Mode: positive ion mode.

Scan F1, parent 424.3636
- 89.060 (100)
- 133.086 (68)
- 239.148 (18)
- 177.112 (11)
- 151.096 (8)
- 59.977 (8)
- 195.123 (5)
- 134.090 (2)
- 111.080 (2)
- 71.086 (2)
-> [M+NH4]+ of C22H46O6; probably Laureth-5, CCCCCCCCCCCCOCCOCCOCCOCCOCCO or a near isomer. Class: Organooxygen compounds. Elutes at 8.0 min.
Structure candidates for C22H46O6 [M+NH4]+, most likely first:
- Laureth-5, CCCCCCCCCCCCOCCOCCOCCOCCOCCO, p=48%
- CCCCCCCCCCC(C)OCCOCCOCCOCCOCCO, p=17%
- CCCCCCCCCC(CC)OCCOCCOCCOCCOCCO, p=9%
- CCCCCCCC(CCCC)OCCOCCOCCOCCOCCO, p=4%
- something else, p=22%
Peak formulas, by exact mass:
- 239.148 C10H23O6+
- 195.123 C8H19O5+
- 151.096 C6H15O4+

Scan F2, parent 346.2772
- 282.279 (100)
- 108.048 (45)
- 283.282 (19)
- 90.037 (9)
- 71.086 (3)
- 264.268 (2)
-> Ion formula probably C19H40NO2S+. Elutes at 8.0 min.
Peak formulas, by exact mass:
- 282.279 C18H36NO+ loss of CH4OS
- 108.048 C3H10NOS+
- 90.037 C3H8NS+

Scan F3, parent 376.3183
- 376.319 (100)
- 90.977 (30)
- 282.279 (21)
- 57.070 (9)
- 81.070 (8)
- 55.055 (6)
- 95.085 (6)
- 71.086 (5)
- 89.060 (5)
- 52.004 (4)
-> Fragments with one fitting formula: 95.085 C7H11+, 89.060 C4H9O2+, 81.070 C6H9+, 71.086 C5H11+, 57.070 C4H9+, 55.055 C4H7+. Elutes at 8.0 min.

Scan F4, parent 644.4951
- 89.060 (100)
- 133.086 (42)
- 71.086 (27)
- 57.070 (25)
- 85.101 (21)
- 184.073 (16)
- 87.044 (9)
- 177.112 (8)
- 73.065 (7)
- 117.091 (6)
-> [M+NH4]+ of C32H66O11; a weak lead is CCCCCCCCCCCCOCCOCCOCCOCCOCCOCCOCCOCCOCCOCCO or something close to it. Class: Organooxygen compounds. Elutes at 8.1 min.
Structure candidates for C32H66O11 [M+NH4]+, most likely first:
- CCCCCCCCCCCCOCCOCCOCCOCCOCCOCCOCCOCCOCCOCCO, p=53%
- something else, p=47%
Peak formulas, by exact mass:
- 184.073 C9H12O4+•
- 177.112 C8H17O4+
- 133.086 C6H13O3+
- 117.091 C6H13O2+
- 89.060 C4H9O2+
- 87.044 C4H7O2+
- 85.101 C6H13+
- 73.065 C4H9O+
- 71.086 C5H11+
- 57.070 C4H9+

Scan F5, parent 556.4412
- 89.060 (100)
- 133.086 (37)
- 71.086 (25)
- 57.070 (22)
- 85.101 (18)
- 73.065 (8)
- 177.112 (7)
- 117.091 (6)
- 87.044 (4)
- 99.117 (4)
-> [M+NH4]+ of C28H58O9; probably Octaethylene glycol monododecyl ether, CCCCCCCCCCCCOCCOCCOCCOCCOCCOCCOCCOCCO or a near isomer. Class: Organooxygen compounds. Elutes at 8.1 min.
Structure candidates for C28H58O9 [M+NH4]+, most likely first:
- Octaethylene glycol monododecyl ether, CCCCCCCCCCCCOCCOCCOCCOCCOCCOCCOCCOCCO, p=74%
- something else, p=26%
Peak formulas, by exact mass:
- 177.112 C8H17O4+
- 133.086 C6H13O3+
- 117.091 C6H13O2+
- 99.117 C7H15+
- 89.060 C4H9O2+
- 87.044 C4H7O2+
- 85.101 C6H13+
- 73.065 C4H9O+
- 71.086 C5H11+
- 57.070 C4H9+

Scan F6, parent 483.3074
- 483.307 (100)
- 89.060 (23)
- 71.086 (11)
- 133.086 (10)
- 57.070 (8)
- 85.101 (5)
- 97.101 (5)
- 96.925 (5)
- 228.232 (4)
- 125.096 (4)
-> Fragments with one fitting formula: 133.086 C6H13O3+, 125.096 C8H13O+, 97.101 C7H13+, 89.060 C4H9O2+, 85.101 C6H13+, 71.086 C5H11+, 57.070 C4H9+. Often a marker: 133.086 (polyethylene glycol unit), 89.060 (polyethylene glycol unit); isomers are possible. Ranked ion formulas (unconfirmed): C25H43N2O7+ 0.11. Elutes at 8.1 min.

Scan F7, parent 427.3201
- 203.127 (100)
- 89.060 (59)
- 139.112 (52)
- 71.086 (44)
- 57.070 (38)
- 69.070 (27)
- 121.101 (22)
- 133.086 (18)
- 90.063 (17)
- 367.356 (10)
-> Fragments with one fitting formula: 133.086 C6H13O3+, 121.101 C9H13+, 89.060 C4H9O2+, 71.086 C5H11+, 69.070 C5H9+, 57.070 C4H9+. Often a marker: 133.086 (polyethylene glycol unit), 89.060 (polyethylene glycol unit); isomers are possible. Elutes at 8.1 min.

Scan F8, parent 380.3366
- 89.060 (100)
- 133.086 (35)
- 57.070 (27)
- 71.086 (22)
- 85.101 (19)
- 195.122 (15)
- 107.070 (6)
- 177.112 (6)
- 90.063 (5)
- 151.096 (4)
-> [M+NH4]+ of C20H42O5; probably 3,6,9,12-Tetraoxatetracosan-1-ol, CCCCCCCCCCCCOCCOCCOCCOCCO or a near isomer. Class: Organooxygen compounds. Elutes at 8.1 min.
Structure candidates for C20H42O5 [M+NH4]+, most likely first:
- 3,6,9,12-Tetraoxatetracosan-1-ol, CCCCCCCCCCCCOCCOCCOCCOCCO, p=81%
- 2-[2-[2-[2-(5-methylundecoxy)ethoxy]ethoxy]ethoxy]ethanol, CCCCCCC(C)CCCCOCCOCCOCCOCCO, p=5%
- something else, p=14%
Peak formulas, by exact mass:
- 195.122 C8H19O5+
- 151.096 C6H15O4+
- 107.070 C4H11O3+
- 85.101 C6H13+
- 71.086 C5H11+
- 57.070 C4H9+

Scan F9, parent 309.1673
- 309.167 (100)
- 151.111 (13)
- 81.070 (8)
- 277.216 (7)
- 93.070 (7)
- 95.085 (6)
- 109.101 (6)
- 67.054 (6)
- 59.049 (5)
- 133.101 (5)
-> Fragments with one fitting formula: 133.101 C10H13+, 109.101 C8H13+, 95.085 C7H11+, 93.070 C7H9+, 81.070 C6H9+, 67.054 C5H7+, 59.049 C3H7O+. Elutes at 8.2 min.

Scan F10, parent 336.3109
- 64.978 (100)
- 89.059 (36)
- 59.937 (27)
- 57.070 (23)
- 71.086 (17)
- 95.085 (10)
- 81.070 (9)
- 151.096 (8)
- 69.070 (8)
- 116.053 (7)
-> Ion formula probably C18H42NO4+. This spectrum alone may not be enough to confirm it. Some main peaks are unassigned, so the spectrum may be mixed. Elutes at 8.2 min.

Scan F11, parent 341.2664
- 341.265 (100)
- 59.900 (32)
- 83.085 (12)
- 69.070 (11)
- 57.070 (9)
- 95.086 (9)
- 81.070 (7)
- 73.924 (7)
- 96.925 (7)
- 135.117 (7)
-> Fragments with one fitting formula: 135.117 C10H15+, 95.086 C7H11+, 83.085 C6H11+, 81.070 C6H9+, 69.070 C5H9+, 57.070 C4H9+. Elutes at 8.2 min.

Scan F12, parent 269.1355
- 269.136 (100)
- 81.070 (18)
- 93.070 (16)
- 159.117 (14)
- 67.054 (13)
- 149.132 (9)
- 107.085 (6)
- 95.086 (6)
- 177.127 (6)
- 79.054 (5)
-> Fragments with one fitting formula: 159.117 C12H15+, 107.085 C8H11+, 95.086 C7H11+, 93.070 C7H9+, 81.070 C6H9+, 79.054 C6H7+, 67.054 C5H7+. Ranked ion formulas (unconfirmed): C18H21S+ 0.16. Elutes at 8.3 min.

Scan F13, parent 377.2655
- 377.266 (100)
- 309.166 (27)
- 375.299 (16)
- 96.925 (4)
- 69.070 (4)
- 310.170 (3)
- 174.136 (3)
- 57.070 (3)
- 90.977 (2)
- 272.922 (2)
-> Fragments with one fitting formula: 69.070 C5H9+, 57.070 C4H9+. Elutes at 8.3 min.

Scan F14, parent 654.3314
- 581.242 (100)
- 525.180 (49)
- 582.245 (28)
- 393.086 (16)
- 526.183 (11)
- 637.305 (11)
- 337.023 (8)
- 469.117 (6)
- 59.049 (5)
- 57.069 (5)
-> Ion formula probably C33H54NO8P2+. This spectrum alone may not be enough to confirm it. Elutes at 8.4 min.
Structure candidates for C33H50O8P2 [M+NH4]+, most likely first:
- CC(C)(C)c1ccc(OP2(=O)OCC3(CO2)COP(=O)(Oc2ccc(C(C)(C)C)cc2C(C)(C)C)OC3)c(C(C)(C)C)c1, p=34%
- something else, p=66%
Peak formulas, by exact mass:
- 637.305 C33H51O8P2+ loss of NH3
- 581.242 C29H43O8P2+ loss of C4H11N
- 525.180 C25H35O8P2+
- 469.117 C21H27O8P2+
- 393.086 C15H23O8P2+
- 337.023 C11H15O8P2+
- 59.049 C3H7O+
- 57.069 C4H9+

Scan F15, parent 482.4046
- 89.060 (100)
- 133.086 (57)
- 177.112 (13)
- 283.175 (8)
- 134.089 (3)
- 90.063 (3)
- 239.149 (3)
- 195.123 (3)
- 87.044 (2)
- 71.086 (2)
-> C25H56NO7+; most likely C25H52O7 as [M+NH4]+. No structure assigned. Class: Organooxygen compounds. Elutes at 8.4 min.
Structure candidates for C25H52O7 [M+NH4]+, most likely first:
- CCCCCCCCCCCCCOCCOCCOCCOCCOCCOCCO, p=27%
- CCCCCCCCCCCC(C)OCCOCCOCCOCCOCCOCCO (in silico), p=8%
- something else, p=65%
Peak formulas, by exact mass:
- 283.175 C12H27O7+

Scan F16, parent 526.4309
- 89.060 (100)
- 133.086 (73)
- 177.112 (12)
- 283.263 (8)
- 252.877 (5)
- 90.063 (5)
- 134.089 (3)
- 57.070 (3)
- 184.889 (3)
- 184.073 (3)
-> C27H60NO8+; most likely C27H56O8 as [M+NH4]+. No structure assigned. Class: Organooxygen compounds. Elutes at 8.4 min.
Structure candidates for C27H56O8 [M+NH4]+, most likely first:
- CCCCCCCCCCCCCOCCOCCOCCOCCOCCOCCOCCO, p=18%
- CCCCCCCCCCCC(C)OCCOCCOCCOCCOCCOCCOCCO (in silico), p=6%
- something else, p=76%
Peak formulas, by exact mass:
- 283.263 C18H35O2+

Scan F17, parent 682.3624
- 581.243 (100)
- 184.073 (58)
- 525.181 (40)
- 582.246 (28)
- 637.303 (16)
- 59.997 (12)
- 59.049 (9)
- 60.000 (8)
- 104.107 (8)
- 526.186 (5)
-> Losses from the precursor: C2H7N to 637.303. Fragments with one fitting formula: 104.107 C5H14NO+, 59.049 C3H7O+. Elutes at 8.4 min.

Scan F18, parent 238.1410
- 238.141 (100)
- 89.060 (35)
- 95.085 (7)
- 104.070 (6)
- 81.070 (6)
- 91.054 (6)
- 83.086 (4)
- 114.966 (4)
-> Fragments with one fitting formula: 104.070 C4H10NO2+, 95.085 C7H11+, 89.060 C4H9O2+, 83.086 C6H11+, 81.070 C6H9+. Often a marker: 89.060 (polyethylene glycol unit); isomers are possible. Ranked ion formulas (unconfirmed): C11H21NNaO3+ 0.12. Elutes at 8.5 min.

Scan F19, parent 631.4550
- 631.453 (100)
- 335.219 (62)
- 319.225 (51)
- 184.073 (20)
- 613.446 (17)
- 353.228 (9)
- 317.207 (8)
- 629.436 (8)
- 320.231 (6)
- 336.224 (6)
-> Losses from the precursor: H2O to 613.446. Ranked ion formulas (unconfirmed): C36H64NaO7+ 0.35. Elutes at 8.5 min.

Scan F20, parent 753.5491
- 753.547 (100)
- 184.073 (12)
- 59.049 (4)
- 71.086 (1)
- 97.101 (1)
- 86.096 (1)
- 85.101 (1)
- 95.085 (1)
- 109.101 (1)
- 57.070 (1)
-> Fragments with one fitting formula: 109.101 C8H13+, 97.101 C7H13+, 95.085 C7H11+, 86.096 C5H12N+, 85.101 C6H13+, 71.086 C5H11+, 59.049 C3H7O+, 57.070 C4H9+. Elutes at 8.5 min.

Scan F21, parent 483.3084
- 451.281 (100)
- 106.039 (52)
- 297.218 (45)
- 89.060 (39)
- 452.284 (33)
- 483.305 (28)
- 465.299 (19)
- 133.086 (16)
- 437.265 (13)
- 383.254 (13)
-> Losses from the precursor: H2O to 465.299, CH4O to 451.281, C2H6O to 437.265. Fragments with one fitting formula: 89.060 C4H9O2+. Often a marker: 89.060 (polyethylene glycol unit); isomers are possible. Elutes at 8.6 min.

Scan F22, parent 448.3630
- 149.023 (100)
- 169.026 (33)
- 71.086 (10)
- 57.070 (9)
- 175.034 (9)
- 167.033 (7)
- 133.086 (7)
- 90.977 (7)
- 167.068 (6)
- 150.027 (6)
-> Fragments with one fitting formula: 133.086 C6H13O3+, 71.086 C5H11+, 57.070 C4H9+. Elutes at 8.6 min.

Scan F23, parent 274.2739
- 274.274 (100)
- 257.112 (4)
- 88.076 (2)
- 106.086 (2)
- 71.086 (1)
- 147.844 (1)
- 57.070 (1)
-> Ion formula C16H36NO2+; adduct and structure open. Elutes at 8.7 min.
Structure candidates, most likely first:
- Palmitic acid, CCCCCCCCCCCCCCCC(=O)O as [M+NH4]+, p=30%
- Lauryldiethanolamine, CCCCCCCCCCCCN(CCO)CCO as [M+H]+, p=20%
- Methyl pentadecanoate, CCCCCCCCCCCCCCC(=O)OC as [M+NH4]+, p=4%
- something else, p=46%
Peak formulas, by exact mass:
- 274.274 C16H36NO2+ precursor
- 106.086 C4H12NO2+
- 88.076 C4H10NO+
- 71.086 C5H11+
- 57.070 C4H9+

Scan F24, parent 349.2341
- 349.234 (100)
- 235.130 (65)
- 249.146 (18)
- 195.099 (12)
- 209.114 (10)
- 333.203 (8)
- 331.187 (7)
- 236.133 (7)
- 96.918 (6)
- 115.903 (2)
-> Ranked ion formulas (unconfirmed): C19H34NaO4+ 0.11. Elutes at 8.7 min.

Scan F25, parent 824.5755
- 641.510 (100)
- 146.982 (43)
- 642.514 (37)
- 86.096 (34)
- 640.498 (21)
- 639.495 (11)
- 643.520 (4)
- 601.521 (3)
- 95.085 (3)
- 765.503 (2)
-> Likely the lipid PC 38:5;O (C46H82NO9P, [M+H]+). Elutes at 8.7 min.
Peak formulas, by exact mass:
- 640.498 C41H69O3P+•
- 86.096 C5H12N+

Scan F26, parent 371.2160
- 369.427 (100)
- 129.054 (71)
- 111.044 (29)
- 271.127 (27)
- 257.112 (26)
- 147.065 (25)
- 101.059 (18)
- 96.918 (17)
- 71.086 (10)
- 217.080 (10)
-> Fragments with one fitting formula: 129.054 C6H9O3+, 71.086 C5H11+. Elutes at 8.8 min.

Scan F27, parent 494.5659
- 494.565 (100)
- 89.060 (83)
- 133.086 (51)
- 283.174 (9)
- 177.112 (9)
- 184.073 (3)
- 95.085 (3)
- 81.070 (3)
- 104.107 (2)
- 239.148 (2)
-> Fragments with one fitting formula: 133.086 C6H13O3+, 89.060 C4H9O2+. Often a marker: 133.086 (polyethylene glycol unit), 89.060 (polyethylene glycol unit); isomers are possible. Elutes at 8.8 min.

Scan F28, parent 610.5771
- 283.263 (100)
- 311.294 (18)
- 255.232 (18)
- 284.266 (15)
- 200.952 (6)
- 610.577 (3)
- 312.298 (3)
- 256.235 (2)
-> Ion formula probably C38H76NO4+. Elutes at 8.8 min.
Structure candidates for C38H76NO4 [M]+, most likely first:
- bis(2-hexadecanoyloxyethyl)-dimethylazanium, CCCCCCCCCCCCCCCC(=O)OCC[N+](C)(C)CCOC(=O)CCCCCCCCCCCCCCC, p=36%
- something else, p=64%
Peak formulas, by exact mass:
- 610.577 C38H76NO4+ precursor
- 311.294 C20H39O2+
- 283.263 C18H35O2+
- 255.232 C16H31O2+

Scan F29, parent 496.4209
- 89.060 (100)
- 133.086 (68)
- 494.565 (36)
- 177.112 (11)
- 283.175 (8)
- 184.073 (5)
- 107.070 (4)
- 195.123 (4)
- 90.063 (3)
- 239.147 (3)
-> C26H58NO7+; most likely C26H54O7 as [M+NH4]+. No structure assigned. Elutes at 8.8 min.
Structure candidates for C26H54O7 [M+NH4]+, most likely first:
- 3,6,9,12,15,18-Hexaoxadotriacontan-1-ol, CCCCCCCCCCCCCCOCCOCCOCCOCCOCCOCCO, p=30%
- CCCCCCCCCCCCC(C)OCCOCCOCCOCCOCCOCCO (in silico), p=7%
- something else, p=63%
Peak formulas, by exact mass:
- 283.175 C12H27O7+

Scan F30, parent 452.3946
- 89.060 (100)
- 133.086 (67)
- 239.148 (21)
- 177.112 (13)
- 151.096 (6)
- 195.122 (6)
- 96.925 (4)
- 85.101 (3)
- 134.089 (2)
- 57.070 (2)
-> [M+NH4]+ of C24H50O6; probably CCCCCCCCCCCCCCOCCOCCOCCOCCOCCO or a near isomer. Class: Organooxygen compounds. Elutes at 8.9 min.
Structure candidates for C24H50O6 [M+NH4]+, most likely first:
- CCCCCCCCCCCCCCOCCOCCOCCOCCOCCO, p=74%
- something else, p=26%
Peak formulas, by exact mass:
- 239.148 C10H23O6+
- 195.122 C8H19O5+
- 151.096 C6H15O4+

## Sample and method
Organisms in the study include: Aspergillus, Cladosporium
Acquired on: Q Exactive Plus
Preparation in this study: Fungal cultures extracted with chloroform:methanol; LC-MS/MS on a Q Exactive Plus.
Extract: chloroform:methanol
Method: Q Exactive Plus
Study: Molecular Networking of coculture Aspergillus spp. NCA257, NCA276 and Cladosporium sp. NCA273
